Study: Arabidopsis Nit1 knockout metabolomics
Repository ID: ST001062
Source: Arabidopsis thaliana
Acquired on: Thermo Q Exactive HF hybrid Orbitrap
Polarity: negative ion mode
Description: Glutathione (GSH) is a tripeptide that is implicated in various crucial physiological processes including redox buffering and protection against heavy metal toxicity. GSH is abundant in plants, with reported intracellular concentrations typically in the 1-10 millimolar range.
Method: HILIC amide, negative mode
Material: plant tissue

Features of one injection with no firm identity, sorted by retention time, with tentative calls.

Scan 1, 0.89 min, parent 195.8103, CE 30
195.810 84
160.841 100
Likely inorganic or metal-containing ion. Estimated probability 0.80.

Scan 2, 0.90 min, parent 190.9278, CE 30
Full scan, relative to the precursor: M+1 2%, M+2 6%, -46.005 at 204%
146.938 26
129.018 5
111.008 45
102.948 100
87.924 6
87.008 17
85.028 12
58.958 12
Likely inorganic or metal-containing ion. Estimated probability 0.80.

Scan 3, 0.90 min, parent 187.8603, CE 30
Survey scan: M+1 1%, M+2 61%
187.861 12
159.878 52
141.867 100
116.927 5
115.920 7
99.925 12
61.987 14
Likely inorganic or metal-containing ion. Estimated probability 0.80.

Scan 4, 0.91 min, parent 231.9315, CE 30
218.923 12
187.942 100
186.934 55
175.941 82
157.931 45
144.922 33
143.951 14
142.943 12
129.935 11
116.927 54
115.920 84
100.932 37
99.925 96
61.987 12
Likely inorganic or metal-containing ion. Estimated probability 0.80.

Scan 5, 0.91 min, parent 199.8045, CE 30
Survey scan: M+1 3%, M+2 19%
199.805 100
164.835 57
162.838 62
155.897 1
Likely inorganic or metal-containing ion. A better scan would help confirm this. Estimated probability 0.78.

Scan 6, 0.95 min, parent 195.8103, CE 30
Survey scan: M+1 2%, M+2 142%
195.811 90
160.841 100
Likely inorganic or metal-containing ion. Estimated probability 0.80.

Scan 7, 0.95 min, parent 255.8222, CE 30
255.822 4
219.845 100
Likely inorganic or metal-containing ion. A better scan would help confirm this. Estimated probability 0.78.

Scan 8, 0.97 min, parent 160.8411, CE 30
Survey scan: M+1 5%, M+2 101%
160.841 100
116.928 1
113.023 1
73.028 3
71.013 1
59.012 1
Likely inorganic or metal-containing ion. A better scan would help confirm this. Estimated probability 0.78.

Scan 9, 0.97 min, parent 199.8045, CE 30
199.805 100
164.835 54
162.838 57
Likely inorganic or metal-containing ion. A better scan would help confirm this. Estimated probability 0.78.

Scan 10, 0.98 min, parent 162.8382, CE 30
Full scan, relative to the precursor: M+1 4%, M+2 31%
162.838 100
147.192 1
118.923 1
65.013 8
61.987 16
Likely inorganic or metal-containing ion. A better scan would help confirm this. Estimated probability 0.78.

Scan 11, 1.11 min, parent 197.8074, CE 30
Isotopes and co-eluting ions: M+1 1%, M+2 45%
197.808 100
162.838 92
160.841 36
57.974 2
Likely inorganic or metal-containing ion. A better scan would help confirm this. Estimated probability 0.78.

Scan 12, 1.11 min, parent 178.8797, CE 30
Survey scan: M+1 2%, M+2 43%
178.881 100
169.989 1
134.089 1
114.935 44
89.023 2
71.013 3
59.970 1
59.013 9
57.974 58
Likely inorganic or metal-containing ion. Estimated probability 0.80.

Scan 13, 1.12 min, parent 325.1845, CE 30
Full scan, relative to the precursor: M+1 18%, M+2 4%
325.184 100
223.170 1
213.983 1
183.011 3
Best ion formula, uncertain: C18H29O3S-. Estimated probability 0.52.
Fragment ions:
- 183.011: C8H7O3S-
- 223.170: C14H23O2-
- 325.184: precursor
Structure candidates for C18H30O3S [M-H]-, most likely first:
- Dodecylbenzenesulfonic acid, CCCCCCCCCCCCc1ccc(S(=O)(=O)O)cc1 (30%)
- other (70%)

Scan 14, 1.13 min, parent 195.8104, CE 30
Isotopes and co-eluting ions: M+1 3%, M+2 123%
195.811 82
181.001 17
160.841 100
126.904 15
Likely inorganic or metal-containing ion. Estimated probability 0.80.

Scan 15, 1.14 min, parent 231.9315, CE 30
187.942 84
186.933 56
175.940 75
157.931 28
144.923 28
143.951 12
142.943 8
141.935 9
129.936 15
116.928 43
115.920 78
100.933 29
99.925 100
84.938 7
Likely inorganic or metal-containing ion. Estimated probability 0.80.

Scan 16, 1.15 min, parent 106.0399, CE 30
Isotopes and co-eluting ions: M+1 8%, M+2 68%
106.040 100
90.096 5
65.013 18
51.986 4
Likely formula C5H5N3 ([M-H]-, ion C5H4N3-). A better scan would help confirm this. Estimated probability 0.90.
Fragment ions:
- 65.013: C3HN2- (C2H3N lost)
- 106.040: precursor

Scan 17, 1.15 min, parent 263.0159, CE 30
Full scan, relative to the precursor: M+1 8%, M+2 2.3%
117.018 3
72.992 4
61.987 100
Likely inorganic or metal-containing ion. A better scan would help confirm this. Estimated probability 0.78.

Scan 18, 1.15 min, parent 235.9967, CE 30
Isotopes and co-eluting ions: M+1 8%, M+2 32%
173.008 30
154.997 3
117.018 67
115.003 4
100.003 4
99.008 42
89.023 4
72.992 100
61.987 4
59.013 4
Best ion formula, uncertain: C7H7ClNO6-. Estimated probability 0.66.
Fragment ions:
- 72.992: C2HO3-
- 99.008: C4H3O3-
- 100.003: C3H2NO3-
- 115.003: C4H3O4-
- 117.018: C4H5O4-
- 173.008: C6H5O6- (CH2ClN lost)

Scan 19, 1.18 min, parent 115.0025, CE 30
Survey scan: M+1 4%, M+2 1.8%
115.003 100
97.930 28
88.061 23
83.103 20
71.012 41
Best ion formula, uncertain: C4H3O4-.

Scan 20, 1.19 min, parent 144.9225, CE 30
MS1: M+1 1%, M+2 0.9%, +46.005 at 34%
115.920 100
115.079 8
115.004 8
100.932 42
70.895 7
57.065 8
Likely inorganic or metal-containing ion. A better scan would help confirm this. Estimated probability 0.76.

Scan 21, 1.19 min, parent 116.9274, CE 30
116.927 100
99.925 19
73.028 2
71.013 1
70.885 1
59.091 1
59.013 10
No confident formula. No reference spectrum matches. The spectrum may be mixed.

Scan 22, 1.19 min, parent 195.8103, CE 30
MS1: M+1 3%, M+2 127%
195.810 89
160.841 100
Likely inorganic or metal-containing ion. A better scan would help confirm this. Estimated probability 0.78.

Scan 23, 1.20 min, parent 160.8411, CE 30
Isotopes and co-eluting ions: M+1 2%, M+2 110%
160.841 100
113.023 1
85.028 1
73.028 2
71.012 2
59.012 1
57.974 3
Likely inorganic or metal-containing ion. A better scan would help confirm this. Estimated probability 0.78.

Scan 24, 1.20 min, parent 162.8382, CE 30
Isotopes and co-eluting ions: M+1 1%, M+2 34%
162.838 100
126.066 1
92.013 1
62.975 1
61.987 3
Likely inorganic or metal-containing ion. Estimated probability 0.65.

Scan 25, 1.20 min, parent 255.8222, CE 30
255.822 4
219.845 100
Likely inorganic or metal-containing ion. Estimated probability 0.65.

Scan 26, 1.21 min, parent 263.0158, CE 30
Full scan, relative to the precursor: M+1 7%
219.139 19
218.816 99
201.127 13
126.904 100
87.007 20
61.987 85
Likely inorganic or metal-containing ion. Estimated probability 0.80.

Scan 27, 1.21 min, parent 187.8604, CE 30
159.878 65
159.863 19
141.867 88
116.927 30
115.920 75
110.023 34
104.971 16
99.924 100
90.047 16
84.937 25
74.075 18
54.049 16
Likely inorganic or metal-containing ion. Estimated probability 0.80.

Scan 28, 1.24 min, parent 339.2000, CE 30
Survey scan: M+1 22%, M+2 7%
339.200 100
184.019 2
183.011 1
Likely formula C19H32O3S ([M-H]-, ion C19H31O3S-). Estimated probability 0.87.
Fragment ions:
- 183.011: C8H7O3S-
- 339.200: precursor

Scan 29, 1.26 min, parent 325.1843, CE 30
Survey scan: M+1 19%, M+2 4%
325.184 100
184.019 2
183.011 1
Tentatively 4-dodecan-2-ylbenzenesulfonic acid, CCCCCCCCCCC(C)c1ccc(S(=O)(=O)O)cc1 or a related isomer (C18H30O3S, [M-H]-). Likely class: Benzene and substituted derivatives. A better scan would help confirm this. Estimated probability 0.51.
Fragment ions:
- 183.011: C8H7O3S-
- 325.184: precursor
Structure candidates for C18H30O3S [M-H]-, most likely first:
- 4-dodecan-2-ylbenzenesulfonic acid, CCCCCCCCCCC(C)c1ccc(S(=O)(=O)O)cc1 (34%)
- 4-dodecan-3-ylbenzenesulfonic acid, CCCCCCCCCC(CC)c1ccc(S(=O)(=O)O)cc1 (9%)
- other (57%)
